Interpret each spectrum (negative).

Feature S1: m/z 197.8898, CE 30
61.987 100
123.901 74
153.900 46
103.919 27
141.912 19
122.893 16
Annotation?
Reads as inorganic or metal-containing ion. Confidence 0.80. It comes off at 2.9 min.

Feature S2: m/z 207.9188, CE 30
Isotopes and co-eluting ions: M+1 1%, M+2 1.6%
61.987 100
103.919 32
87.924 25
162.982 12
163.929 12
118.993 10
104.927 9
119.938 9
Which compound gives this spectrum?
Reads as inorganic or metal-containing ion. Confidence 0.80. It comes off at 3.0 min.

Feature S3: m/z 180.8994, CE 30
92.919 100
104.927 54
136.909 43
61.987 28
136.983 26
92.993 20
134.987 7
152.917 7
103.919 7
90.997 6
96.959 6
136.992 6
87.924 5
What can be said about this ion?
Reads as inorganic or metal-containing ion. Confidence 0.80. The spectrum may be mixed. It comes off at 3.0 min.

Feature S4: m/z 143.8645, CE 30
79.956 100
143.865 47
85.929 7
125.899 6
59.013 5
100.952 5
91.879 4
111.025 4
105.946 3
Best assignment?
Reads as inorganic or metal-containing ion. Confidence 0.80. The spectrum may be mixed. It comes off at 3.0 min.

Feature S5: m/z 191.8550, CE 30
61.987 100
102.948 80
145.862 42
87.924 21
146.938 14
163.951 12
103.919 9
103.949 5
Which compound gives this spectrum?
Reads as inorganic or metal-containing ion. Confidence 0.80. The spectrum may be mixed. It comes off at 3.0 min.

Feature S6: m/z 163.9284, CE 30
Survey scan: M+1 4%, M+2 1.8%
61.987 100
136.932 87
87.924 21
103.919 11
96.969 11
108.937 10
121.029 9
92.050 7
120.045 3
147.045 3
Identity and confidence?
Reads as inorganic or metal-containing ion. Confidence 0.80. It comes off at 3.0 min.

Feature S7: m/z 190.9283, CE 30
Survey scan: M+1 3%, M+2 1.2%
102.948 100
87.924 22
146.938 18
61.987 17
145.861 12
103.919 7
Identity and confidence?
Reads as inorganic or metal-containing ion. Confidence 0.80. It comes off at 3.0 min.

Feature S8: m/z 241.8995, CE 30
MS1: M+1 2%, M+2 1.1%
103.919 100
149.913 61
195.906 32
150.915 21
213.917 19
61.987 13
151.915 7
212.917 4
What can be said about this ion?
Reads as inorganic or metal-containing ion. Confidence 0.80. It comes off at 3.0 min.

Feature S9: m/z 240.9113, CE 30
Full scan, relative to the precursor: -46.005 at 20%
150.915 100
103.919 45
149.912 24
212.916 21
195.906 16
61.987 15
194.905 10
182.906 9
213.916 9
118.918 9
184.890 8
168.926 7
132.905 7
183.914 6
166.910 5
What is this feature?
Reads as inorganic or metal-containing ion. Confidence 0.80. It comes off at 3.0 min.

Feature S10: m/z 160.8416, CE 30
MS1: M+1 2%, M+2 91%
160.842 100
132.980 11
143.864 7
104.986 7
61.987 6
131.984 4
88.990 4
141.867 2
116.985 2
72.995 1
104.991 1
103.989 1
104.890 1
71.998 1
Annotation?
Reads as inorganic or metal-containing ion. Confidence 0.80. It comes off at 3.0 min.

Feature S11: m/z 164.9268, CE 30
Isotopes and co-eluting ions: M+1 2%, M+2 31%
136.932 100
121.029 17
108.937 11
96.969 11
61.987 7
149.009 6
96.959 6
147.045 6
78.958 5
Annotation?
Reads as inorganic or metal-containing ion. Confidence 0.80. It comes off at 3.0 min.

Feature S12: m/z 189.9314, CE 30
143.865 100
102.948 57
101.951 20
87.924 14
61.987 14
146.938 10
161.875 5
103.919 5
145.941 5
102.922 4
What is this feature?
Reads as inorganic or metal-containing ion. Confidence 0.80. The spectrum may be mixed. It comes off at 3.0 min.

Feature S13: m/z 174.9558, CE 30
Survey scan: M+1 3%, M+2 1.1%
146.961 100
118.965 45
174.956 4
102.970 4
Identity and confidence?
Reads as inorganic or metal-containing ion. Confidence 0.80. It comes off at 3.0 min.

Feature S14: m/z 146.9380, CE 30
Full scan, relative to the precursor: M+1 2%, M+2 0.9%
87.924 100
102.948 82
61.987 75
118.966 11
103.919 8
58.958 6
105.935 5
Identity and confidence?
Reads as inorganic or metal-containing ion. Confidence 0.80. It comes off at 3.0 min.

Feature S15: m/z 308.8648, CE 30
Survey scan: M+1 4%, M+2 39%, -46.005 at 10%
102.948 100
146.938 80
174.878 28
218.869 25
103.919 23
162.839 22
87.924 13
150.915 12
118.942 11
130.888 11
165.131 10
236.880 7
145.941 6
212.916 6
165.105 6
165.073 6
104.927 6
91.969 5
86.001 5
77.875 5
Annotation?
Reads as inorganic or metal-containing ion. Confidence 0.80. It comes off at 3.0 min.

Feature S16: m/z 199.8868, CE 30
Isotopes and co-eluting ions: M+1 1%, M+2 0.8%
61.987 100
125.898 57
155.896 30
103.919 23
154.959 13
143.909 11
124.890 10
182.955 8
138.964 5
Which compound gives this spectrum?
Reads as inorganic or metal-containing ion. Confidence 0.80. It comes off at 3.0 min.

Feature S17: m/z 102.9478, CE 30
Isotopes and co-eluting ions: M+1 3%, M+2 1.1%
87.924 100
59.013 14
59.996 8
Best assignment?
Reads as inorganic or metal-containing ion. This scan alone may not settle the call. Confidence 0.78. It comes off at 3.0 min.

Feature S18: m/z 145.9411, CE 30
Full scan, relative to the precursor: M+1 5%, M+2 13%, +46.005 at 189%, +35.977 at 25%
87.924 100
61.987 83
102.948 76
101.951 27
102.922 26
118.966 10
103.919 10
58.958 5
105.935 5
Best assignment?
Reads as inorganic or metal-containing ion. Confidence 0.80. It comes off at 3.0 min.

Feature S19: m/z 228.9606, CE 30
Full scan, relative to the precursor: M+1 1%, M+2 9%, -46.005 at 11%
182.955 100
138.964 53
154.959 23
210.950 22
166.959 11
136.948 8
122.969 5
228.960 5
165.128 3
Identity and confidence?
Reads as inorganic or metal-containing ion. Confidence 0.80. It comes off at 3.0 min.

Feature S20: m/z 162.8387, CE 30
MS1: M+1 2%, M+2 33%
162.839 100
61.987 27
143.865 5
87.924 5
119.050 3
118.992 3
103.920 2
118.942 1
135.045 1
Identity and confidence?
Reads as inorganic or metal-containing ion. Confidence 0.80. It comes off at 3.0 min.

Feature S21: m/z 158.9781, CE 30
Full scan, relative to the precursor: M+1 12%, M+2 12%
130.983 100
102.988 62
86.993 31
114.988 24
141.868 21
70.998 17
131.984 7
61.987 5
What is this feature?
Neutral losses: CO to 130.983, CO2 to 114.988. Formula: undetermined. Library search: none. It comes off at 3.0 min.

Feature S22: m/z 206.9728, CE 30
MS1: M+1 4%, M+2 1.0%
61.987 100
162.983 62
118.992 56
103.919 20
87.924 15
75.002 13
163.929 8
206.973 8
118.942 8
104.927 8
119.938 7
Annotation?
Reads as inorganic or metal-containing ion. Confidence 0.80. It comes off at 3.0 min.

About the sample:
Organism: Homo sapiens
Acquired on: Thermo Q Exactive Orbitrap
Treatment: normoxia (control)
Strain: 5637 bladder cancer cell line
Method: negative mode, reversed phase
Material: cultured cells
Time: 24 h
This injection: chromatography: Reversed phase; Acquity UPLC HSS T3 (150 x 2.1mm,1.8um)
Study: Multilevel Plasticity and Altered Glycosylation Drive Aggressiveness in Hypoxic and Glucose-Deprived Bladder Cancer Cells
